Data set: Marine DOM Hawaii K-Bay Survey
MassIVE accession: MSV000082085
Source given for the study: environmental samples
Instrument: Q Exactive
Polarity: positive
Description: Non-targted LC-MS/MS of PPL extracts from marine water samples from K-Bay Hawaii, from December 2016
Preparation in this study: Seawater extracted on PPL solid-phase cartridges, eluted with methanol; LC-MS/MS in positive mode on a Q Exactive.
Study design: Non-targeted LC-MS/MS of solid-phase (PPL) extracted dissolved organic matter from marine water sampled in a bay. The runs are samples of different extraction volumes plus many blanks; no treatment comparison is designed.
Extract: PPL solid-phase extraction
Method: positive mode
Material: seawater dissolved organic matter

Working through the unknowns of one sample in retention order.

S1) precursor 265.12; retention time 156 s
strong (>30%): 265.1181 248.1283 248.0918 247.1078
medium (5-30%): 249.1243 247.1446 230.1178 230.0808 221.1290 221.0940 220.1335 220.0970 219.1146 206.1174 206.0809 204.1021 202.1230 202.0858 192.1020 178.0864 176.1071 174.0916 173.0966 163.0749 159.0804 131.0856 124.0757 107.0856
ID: Reads as calcium adduct ion (CaC10H22N2O2Na+).

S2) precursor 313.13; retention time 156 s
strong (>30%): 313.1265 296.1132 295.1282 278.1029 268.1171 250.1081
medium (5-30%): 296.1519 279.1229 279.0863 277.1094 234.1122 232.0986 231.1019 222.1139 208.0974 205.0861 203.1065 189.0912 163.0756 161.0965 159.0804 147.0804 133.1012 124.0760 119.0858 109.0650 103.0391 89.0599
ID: Reads as calcium adduct ion (CaC12H23N3O4+).

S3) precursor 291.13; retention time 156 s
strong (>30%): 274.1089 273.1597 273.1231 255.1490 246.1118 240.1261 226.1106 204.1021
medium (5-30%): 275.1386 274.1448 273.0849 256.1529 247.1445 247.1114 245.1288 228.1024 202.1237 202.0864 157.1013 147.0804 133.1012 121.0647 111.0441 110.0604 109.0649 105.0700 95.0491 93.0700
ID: Fragments with one fitting formula: 133.1012 C10H13+, 110.0604 C6H8NO+, 105.0700 C8H9+, 93.0700 C7H9+. No formula scored well. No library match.
